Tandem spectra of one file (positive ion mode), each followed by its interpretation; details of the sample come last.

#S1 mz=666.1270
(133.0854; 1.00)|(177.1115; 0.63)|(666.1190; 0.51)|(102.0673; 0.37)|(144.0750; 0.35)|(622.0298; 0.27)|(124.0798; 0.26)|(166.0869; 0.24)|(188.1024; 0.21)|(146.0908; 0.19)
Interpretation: Low-mass fragments fit 146.0908 C5H12N3O2+, 144.0750 C5H10N3O2+. No confident formula. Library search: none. tR 358 s.

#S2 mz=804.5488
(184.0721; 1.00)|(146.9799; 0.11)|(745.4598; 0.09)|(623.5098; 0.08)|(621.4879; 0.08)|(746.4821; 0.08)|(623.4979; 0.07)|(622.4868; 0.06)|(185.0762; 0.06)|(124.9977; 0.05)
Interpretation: Likely the lipid PC 38:7 (C46H78NO8P, [M+H]+). (p = 0.82). tR 783 s.
Peak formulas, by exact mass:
m/z 184.0721 C5H15NO4P+

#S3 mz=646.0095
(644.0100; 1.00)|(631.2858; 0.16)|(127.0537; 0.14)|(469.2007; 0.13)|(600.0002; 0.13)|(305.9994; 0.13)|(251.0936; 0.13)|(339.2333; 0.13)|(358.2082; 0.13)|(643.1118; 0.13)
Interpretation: Losses from the precursor: CH2O2 to 600.0002. Low-mass fragments fit 127.0537 C10H7+. No confident formula. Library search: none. tR 165 s.

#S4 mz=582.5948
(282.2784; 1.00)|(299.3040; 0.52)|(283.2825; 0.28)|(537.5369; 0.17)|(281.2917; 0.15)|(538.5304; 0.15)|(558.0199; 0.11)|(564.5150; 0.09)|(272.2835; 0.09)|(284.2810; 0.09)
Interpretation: [M+NH4]+ of C36H72N2O2; a weak lead is N-[2-(hexadecanoylamino)ethyl]octadecanamide, CCCCCCCCCCCCCCCCCC(=O)NCCNC(=O)CCCCCCCCCCCCCCC or something close to it. A better scan would help confirm this. (p = 0.66). tR 841 s.
Peak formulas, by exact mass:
m/z 282.2784 C18H36NO+
m/z 299.3040 C18H39N2O+
m/z 537.5369 C34H69N2O2+ (loss of C2H7N)
m/z 538.5304 C33H68N3O2+ (loss of C3H8)
Structure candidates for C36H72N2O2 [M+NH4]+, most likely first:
N-[2-(hexadecanoylamino)ethyl]octadecanamide, CCCCCCCCCCCCCCCCCC(=O)NCCNC(=O)CCCCCCCCCCCCCCC 66%
none of these 34%

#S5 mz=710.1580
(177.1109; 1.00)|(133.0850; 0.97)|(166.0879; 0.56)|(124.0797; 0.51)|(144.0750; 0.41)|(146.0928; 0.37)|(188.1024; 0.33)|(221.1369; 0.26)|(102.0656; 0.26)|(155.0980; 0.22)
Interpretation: Low-mass fragments fit 144.0750 C5H10N3O2+. No confident formula. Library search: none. tR 362 s.

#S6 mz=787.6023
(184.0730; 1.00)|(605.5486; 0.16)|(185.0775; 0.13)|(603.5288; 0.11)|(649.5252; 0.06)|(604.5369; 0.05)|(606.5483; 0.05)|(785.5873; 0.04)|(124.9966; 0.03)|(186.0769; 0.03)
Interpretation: Composition C44H85NO8P+; not identified further. Class: Glycerophospholipids. The selected precursor is its M+1 isotope peak. (p = 0.96). tR 789 s.

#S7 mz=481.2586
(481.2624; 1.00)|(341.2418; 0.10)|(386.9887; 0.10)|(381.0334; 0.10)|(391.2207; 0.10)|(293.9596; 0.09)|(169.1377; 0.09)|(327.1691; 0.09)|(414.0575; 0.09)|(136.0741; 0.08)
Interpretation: Tentative composition C20H42NaO11+. This ion alone may not settle the call. tR 211 s.

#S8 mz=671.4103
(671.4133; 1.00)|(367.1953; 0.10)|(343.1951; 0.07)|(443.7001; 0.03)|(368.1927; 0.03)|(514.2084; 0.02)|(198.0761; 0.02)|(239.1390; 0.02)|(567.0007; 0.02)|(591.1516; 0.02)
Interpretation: No confident formula. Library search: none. tR 653 s.

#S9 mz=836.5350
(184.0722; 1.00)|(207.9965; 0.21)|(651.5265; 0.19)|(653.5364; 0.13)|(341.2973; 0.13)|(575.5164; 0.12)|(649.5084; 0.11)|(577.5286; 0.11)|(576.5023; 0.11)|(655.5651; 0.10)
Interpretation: A weak lead: PS 40:6, C46H78NO10P, [M+H]+. A better scan would help confirm this. (p = 0.69). tR 793 s.
Peak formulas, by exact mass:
m/z 184.0722 C5H15NO4P+
m/z 655.5651 C43H75O4+

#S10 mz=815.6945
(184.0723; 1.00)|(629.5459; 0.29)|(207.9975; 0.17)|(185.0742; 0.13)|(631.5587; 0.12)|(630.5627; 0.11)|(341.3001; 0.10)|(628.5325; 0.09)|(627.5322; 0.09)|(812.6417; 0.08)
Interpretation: Likely formula C47H95N2O6P ([M+H]+, ion C47H96N2O6P+). (p = 0.82). tR 798 s.
Peak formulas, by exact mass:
m/z 184.0723 C5H15NO4P+

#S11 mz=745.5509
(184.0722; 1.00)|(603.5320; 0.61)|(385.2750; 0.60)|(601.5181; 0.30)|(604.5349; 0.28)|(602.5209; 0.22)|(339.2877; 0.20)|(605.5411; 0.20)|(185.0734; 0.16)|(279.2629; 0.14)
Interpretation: Tentative composition C40H78N2O8P+. (p = 0.58). tR 794 s.
Peak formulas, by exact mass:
m/z 184.0722 C5H15NO4P+
m/z 339.2877 C21H39O3+

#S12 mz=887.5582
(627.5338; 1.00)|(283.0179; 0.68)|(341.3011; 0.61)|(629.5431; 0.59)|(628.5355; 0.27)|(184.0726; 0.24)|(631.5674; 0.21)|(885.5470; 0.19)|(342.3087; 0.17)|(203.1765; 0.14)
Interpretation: A weak lead: PI 38:4, C47H83O13P, [M+H]+. A better scan would help confirm this. (p = 0.69). tR 773 s.
Peak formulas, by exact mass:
m/z 341.3011 C21H41O3+
m/z 627.5338 C41H71O4+
m/z 631.5674 C41H75O4+

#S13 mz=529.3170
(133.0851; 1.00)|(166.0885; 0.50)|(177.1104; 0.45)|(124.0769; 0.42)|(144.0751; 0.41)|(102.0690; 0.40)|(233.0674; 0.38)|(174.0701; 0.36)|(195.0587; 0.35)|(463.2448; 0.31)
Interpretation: Low-mass fragments fit 144.0751 C5H10N3O2+. No confident formula. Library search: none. tR 390 s.

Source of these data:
Sample origin: Homo sapiens
Acquired on: maXis
This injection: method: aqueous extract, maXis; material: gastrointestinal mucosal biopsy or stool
Title: Human dataset
Tags: Human, Gastrointestinal tract
